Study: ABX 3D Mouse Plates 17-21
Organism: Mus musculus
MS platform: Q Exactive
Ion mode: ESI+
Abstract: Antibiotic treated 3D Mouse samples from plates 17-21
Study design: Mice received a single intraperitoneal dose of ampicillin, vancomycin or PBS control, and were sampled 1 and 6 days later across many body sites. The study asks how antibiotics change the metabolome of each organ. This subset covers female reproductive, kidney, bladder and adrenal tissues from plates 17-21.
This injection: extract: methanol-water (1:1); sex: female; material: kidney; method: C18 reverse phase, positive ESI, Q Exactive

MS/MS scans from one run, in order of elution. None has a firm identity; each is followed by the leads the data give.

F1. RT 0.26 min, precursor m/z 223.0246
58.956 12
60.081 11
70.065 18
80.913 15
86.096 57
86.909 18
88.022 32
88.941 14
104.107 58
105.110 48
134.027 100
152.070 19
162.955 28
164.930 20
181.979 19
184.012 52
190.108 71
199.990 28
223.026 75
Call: Not annotated.

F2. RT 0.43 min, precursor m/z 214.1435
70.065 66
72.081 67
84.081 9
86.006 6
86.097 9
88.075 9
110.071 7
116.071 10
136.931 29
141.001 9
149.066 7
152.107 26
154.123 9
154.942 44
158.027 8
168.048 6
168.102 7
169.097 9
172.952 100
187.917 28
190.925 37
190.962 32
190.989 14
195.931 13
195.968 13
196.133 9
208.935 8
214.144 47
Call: Ion C11H20NO3+, likely [M+H]+ of C11H19NO3; structure open. Much of the strong signal is not assigned to this ion.

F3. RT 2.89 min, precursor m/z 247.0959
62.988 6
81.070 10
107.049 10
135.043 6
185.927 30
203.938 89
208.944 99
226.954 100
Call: Low-mass fragments fit 107.049 C7H7O+, 81.070 C6H9+.

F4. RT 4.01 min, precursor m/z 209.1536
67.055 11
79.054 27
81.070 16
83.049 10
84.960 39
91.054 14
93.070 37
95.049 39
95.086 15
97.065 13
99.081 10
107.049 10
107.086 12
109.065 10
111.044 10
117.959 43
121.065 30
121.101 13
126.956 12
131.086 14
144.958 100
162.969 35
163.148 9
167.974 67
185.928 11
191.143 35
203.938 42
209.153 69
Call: Ion formula C13H21O2+; adduct and structure open. This scan alone may not settle the call.

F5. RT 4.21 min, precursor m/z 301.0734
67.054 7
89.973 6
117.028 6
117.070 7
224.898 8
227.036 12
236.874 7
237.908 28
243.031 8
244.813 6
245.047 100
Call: Low-mass fragments fit 67.054 C5H7+. Ranked ion formulas (unconfirmed): C16H14ClN2O2+ (score 0.27, explains 48%).

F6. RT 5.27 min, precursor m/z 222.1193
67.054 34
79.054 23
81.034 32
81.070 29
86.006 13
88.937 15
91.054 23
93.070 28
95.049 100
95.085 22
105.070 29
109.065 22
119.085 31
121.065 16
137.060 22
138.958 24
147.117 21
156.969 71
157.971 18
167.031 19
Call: Low-mass fragments fit 147.117 C11H15+, 95.085 C7H11+, 95.049 C6H7O+, 93.070 C7H9+.

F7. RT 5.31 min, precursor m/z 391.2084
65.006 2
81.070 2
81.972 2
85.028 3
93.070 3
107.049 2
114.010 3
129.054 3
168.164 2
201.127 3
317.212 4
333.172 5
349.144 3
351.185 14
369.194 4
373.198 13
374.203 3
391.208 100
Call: Ion C20H32NaO6+, likely [M+Na]+ of C20H32O6; structure open.

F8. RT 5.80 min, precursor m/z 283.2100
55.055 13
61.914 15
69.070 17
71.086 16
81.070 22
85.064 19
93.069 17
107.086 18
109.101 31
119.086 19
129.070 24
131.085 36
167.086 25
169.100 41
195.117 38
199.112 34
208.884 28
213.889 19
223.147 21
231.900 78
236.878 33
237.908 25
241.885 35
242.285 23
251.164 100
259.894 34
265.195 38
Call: Low-mass fragments fit 109.101 C8H13+, 107.086 C8H11+, 93.069 C7H9+, 85.064 C5H9O+, 81.070 C6H9+, 71.086 C5H11+, 69.070 C5H9+, 55.055 C4H7+.

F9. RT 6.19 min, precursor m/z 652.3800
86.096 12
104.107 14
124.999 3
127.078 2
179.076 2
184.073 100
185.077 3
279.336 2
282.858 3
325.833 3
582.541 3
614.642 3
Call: Ion formula probably C31H59NO11P+.
Peak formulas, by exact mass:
- 86.096: C5H12N+
- 104.107: C5H14NO+
- 184.073: C5H15NO4P+

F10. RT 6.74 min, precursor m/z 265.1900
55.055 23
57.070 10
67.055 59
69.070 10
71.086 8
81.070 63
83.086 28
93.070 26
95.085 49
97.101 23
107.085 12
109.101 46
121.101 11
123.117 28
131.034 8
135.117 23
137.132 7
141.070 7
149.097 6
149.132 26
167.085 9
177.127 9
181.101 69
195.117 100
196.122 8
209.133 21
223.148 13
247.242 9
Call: Low-mass fragments fit 149.132 C11H17+, 135.117 C10H15+, 123.117 C9H15+, 121.101 C9H13+, 109.101 C8H13+, 107.085 C8H11+, 97.101 C7H13+, 95.085 C7H11+, 93.070 C7H9+, 83.086 C6H11+, 81.070 C6H9+, 71.086 C5H11+, 69.070 C5H9+, 67.055 C5H7+, 57.070 C4H9+, 55.055 C4H7+. Ranked ion formulas (unconfirmed): C15H25N2O2+ (score 0.11, explains 72%).

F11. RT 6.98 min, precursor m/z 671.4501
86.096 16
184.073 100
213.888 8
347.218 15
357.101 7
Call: Low-mass fragments fit 86.096 C5H12N+. Ranked ion formulas (unconfirmed): C32H69N2O8P2+ (score 0.16, explains 88%).

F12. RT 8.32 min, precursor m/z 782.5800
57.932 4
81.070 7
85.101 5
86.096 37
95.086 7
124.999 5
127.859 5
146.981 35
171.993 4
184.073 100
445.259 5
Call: Low-mass fragments fit 95.086 C7H11+, 86.096 C5H12N+, 81.070 C6H9+.

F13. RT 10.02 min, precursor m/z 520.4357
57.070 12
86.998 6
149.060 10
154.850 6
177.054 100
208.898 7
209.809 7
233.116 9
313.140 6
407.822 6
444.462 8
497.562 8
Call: Ion formula C32H58NO4+; adduct and structure open. Likely class: Cinnamic acids and derivatives. This scan alone may not settle the call. Confidence 0.94.
Peak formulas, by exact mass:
- 57.070: C4H9+
- 149.060: C9H9O2+
- 177.054: C10H9O3+
- 233.116: C14H17O3+
Possible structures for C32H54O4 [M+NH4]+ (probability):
- Docosyl trans-ferulate, CCCCCCCCCCCCCCCCCCCCCCOC(=O)C=Cc1ccc(O)c(OC)c1 (0.35)
- other (0.65)
